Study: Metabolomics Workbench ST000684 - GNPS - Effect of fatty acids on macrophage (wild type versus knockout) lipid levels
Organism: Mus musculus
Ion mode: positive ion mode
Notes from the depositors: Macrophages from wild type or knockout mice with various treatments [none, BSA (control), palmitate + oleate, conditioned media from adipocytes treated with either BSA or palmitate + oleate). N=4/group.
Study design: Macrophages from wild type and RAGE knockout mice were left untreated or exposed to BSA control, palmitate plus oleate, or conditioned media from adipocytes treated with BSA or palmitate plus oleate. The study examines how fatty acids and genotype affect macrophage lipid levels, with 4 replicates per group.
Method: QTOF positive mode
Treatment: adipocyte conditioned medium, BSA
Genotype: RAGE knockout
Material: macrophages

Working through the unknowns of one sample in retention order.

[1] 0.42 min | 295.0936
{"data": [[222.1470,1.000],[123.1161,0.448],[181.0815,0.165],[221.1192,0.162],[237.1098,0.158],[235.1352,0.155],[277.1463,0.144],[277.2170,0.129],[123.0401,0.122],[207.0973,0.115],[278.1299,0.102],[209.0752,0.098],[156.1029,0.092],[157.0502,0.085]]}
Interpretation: By mass alone: 123.1161 C9H15+. Formula: undetermined. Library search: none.

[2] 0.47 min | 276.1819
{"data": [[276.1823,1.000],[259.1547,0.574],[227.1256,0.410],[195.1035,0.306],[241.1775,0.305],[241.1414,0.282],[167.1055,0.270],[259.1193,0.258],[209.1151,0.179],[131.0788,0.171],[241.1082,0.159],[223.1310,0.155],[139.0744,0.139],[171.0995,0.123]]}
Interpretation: Neutral losses: NH3 to 259.1547. Formula: undetermined. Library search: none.

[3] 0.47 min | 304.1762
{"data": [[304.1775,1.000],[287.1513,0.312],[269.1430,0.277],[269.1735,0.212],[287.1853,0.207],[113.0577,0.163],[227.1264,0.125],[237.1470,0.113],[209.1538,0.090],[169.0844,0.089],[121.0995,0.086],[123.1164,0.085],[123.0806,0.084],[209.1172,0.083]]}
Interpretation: By mass alone: 123.1164 C9H15+, 123.0806 C8H11O+. Formula: undetermined. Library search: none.

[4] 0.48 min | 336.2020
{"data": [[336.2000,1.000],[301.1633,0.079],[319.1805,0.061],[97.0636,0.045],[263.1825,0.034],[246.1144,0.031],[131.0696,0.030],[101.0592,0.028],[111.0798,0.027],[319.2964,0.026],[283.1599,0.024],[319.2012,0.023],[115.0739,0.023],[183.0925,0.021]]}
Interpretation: Best ion formula, uncertain: C15H30NO7+. The call may need more than this one scan.

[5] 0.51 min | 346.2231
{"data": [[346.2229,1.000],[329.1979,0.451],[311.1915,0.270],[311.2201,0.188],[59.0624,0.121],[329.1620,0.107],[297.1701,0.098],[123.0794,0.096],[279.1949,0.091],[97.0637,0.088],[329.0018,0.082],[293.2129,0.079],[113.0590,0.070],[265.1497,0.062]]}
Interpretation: Best ion formula, uncertain: C17H32NO6+. The call may need more than this one scan.

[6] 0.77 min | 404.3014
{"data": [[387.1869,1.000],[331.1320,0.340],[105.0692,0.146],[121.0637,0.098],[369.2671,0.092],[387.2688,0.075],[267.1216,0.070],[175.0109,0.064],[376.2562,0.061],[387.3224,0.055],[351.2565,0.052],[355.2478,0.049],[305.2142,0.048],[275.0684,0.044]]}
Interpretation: Best ion formula, uncertain: C21H42NO6+. The call may need more than this one scan. Some main peaks are unassigned, so the spectrum may be mixed.

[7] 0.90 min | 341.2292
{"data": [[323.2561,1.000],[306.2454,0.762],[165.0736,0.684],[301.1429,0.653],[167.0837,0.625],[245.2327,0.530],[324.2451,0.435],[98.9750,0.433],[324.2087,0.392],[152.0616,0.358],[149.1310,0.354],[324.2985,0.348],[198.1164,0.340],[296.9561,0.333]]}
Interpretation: Formula: undetermined. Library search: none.

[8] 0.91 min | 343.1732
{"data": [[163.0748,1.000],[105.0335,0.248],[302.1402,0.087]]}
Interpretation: Tentative formulas, best first: C21H27O2S+, score 0.29; C15H28NaO7+, score 0.09. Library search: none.

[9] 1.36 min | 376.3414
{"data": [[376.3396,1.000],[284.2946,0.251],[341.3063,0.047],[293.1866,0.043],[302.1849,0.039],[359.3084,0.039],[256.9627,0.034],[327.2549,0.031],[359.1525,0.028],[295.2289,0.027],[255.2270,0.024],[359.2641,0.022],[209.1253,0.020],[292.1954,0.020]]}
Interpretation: Best ion formula, uncertain: C21H46NO4+. Confidence 0.57.
Peak assignments: 284.2946 C18H38NO+ loss of C3H8O3; 341.3063 C21H41O3+ loss of H2O + NH3; 376.3396 C21H46NO4+ precursor
Possible structures for C21H45NO4 [M+H]+ (probability): 5-(hexadecylamino)pentane-1,2,3,4-tetrol, CCCCCCCCCCCCCCCCNCC(O)C(O)C(O)CO (16%); other (84%)

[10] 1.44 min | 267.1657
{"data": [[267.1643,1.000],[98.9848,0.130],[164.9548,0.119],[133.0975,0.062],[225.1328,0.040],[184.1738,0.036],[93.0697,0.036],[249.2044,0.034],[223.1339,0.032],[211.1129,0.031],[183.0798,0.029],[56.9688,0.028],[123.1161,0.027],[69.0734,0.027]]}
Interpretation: By mass alone: 123.1161 C9H15+. Formula: undetermined. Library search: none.

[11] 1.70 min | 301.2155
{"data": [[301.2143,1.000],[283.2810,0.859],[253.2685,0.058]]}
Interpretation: Composition C20H29O2+; not identified further. Another ion of the same compound would help confirm this.

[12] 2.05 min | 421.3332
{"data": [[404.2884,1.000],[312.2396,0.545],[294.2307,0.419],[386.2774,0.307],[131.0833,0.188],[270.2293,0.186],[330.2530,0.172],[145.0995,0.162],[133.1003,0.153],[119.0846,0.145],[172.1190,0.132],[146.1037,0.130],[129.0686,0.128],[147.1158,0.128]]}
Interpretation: By mass alone: 147.1158 C11H15+, 133.1003 C10H13+, 119.0846 C9H11+. Formula: undetermined. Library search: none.

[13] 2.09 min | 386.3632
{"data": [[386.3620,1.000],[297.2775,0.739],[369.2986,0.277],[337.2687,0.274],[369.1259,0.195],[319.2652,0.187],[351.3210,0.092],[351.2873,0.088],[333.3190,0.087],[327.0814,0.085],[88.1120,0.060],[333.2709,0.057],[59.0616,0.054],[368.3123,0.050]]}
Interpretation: Best ion formula, uncertain: C23H48NO3+.

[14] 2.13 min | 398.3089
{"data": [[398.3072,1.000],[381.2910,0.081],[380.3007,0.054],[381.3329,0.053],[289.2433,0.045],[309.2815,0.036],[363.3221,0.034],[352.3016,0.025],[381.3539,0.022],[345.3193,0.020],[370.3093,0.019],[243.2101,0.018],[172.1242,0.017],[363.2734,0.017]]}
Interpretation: Neutral losses: CH2O2 to 352.3016. Formula: undetermined. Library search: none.

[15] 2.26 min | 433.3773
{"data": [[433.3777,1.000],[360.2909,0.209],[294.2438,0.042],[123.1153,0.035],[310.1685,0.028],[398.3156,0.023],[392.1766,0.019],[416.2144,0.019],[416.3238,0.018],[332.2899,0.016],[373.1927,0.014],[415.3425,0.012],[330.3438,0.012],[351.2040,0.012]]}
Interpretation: Tentative formulas, best first: C27H49N2O2+, score 0.12. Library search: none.

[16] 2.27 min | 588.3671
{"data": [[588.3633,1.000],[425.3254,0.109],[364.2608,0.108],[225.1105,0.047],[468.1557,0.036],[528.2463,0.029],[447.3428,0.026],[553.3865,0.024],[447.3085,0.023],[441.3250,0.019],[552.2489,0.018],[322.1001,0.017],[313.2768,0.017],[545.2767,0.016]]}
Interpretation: Tentative formulas, best first: C37H50NO5+, score 0.46. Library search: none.

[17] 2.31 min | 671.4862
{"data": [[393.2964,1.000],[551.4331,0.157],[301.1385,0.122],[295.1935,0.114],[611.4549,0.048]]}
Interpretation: Tentative formulas, best first: C36H67N2O9+, score 0.10. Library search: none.

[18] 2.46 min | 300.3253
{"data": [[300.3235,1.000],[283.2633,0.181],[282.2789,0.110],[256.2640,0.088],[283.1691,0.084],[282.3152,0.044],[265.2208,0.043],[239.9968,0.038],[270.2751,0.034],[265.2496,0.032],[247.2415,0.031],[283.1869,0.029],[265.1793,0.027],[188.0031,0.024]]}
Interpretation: Best ion formula, uncertain: C19H42NO+. The call may need more than this one scan.

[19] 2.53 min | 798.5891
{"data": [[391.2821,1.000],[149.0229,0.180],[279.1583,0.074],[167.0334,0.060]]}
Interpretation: C48H80NO8+; most likely C24H38O4 as [2M+NH4]+. No structure assigned. Another ion of the same compound would help confirm this. Confidence 0.80.
Peak assignments: 149.0229 C8H5O3+; 167.0334 C8H7O4+; 279.1583 C16H23O4+; 391.2821 C24H39O4+

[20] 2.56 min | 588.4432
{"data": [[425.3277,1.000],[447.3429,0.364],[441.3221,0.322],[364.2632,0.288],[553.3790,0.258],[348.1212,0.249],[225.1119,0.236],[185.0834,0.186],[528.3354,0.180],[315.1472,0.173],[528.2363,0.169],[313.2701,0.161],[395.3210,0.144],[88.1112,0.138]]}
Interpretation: By mass alone: 88.1112 C5H14N+. Formula: undetermined. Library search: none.

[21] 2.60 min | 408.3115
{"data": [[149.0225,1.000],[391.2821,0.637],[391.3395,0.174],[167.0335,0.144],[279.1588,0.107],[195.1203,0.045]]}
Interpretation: C24H42NO4+; most likely C24H38O4 as [M+NH4]+. No structure assigned. Likely class: Benzene and substituted derivatives. Confidence 0.86.
Peak assignments: 149.0225 C8H5O3+; 167.0335 C8H7O4+; 279.1588 C16H23O4+; 391.2821 C24H39O4+ loss of NH3
Possible structures for C24H38O4 [M+NH4]+ (probability): Bis(2-ethylhexyl) terephthalate, CCCCC(CC)COC(=O)c1ccc(C(=O)OCC(CC)CCCC)cc1 (30%); bis(2-ethylhexyl) benzene-1,3-dicarboxylate, CCCCC(CC)COC(=O)c1cccc(C(=O)OCC(CC)CCCC)c1 (9%); dioctyl benzene-1,4-dicarboxylate, CCCCCCCCOC(=O)c1ccc(C(=O)OCCCCCCCC)cc1 (6%); bis(6-methylheptyl) benzene-1,3-dicarboxylate, CC(C)CCCCCOC(=O)c1cccc(C(=O)OCCCCCC(C)C)c1 (4%); dioctyl benzene-1,3-dicarboxylate, CCCCCCCCOC(=O)c1cccc(C(=O)OCCCCCCCC)c1 (4%); other (47%)

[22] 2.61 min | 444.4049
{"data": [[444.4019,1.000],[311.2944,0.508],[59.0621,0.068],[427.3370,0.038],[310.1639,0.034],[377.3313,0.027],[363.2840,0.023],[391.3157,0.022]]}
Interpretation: Best ion formula, uncertain: C26H54NO4+. Likely class: Fatty Acyls. Confidence 0.77.
Peak assignments: 311.2944 C20H39O2+; 444.4019 C26H54NO4+ precursor

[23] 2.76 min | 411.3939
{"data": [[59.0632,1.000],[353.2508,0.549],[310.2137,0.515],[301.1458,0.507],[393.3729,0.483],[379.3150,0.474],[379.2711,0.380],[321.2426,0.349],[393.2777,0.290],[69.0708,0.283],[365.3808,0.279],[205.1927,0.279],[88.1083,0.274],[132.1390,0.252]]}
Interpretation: By mass alone: 132.1390 C7H18NO+, 69.0708 C5H9+. Formula: undetermined. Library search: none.

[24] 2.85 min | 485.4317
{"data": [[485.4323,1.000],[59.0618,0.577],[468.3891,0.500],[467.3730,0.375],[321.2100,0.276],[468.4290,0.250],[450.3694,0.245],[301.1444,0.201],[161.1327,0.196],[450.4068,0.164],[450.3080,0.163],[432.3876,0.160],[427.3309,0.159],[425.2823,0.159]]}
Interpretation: By mass alone: 161.1327 C12H17+. Formula: undetermined. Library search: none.

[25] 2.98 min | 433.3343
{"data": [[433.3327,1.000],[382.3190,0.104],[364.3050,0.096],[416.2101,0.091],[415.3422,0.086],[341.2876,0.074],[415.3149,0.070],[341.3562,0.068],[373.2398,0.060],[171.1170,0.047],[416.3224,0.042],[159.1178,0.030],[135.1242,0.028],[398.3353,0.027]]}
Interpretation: Best ion formula, uncertain: C27H45O4+. The call may need more than this one scan.

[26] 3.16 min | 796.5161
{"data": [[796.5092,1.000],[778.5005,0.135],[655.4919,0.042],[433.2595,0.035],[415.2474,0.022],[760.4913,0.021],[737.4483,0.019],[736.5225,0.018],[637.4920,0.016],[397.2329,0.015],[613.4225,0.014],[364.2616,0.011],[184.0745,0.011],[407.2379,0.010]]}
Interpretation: Neutral losses: H2O to 778.5005, 2 H2O to 760.4913. Formula: undetermined. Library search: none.

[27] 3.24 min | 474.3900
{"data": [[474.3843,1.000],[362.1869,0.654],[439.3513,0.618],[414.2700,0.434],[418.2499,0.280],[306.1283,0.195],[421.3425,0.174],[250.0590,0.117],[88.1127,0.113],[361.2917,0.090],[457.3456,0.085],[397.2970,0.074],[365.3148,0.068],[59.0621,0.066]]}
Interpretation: Neutral losses: H2O + NH3 to 439.3513. By mass alone: 88.1127 C5H14N+. Formula: undetermined. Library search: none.

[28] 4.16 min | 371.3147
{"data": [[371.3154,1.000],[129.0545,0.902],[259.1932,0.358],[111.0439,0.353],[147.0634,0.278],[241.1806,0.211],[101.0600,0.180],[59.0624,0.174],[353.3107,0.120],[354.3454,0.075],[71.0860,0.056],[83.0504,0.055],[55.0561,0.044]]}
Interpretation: Best ion formula, uncertain: C22H43O4+. Another ion of the same compound would help confirm this. Confidence 0.74.
Peak assignments: 71.0860 C5H11+; 101.0600 C5H9O2+; 111.0439 C6H7O2+; 129.0545 C6H9O3+; 241.1806 C14H25O3+; 371.3154 C22H43O4+ precursor

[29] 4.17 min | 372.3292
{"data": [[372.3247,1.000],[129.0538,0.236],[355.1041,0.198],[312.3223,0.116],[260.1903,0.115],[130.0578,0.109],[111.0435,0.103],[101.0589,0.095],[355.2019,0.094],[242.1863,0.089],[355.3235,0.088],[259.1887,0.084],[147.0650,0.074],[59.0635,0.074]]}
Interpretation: Formula: undetermined. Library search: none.
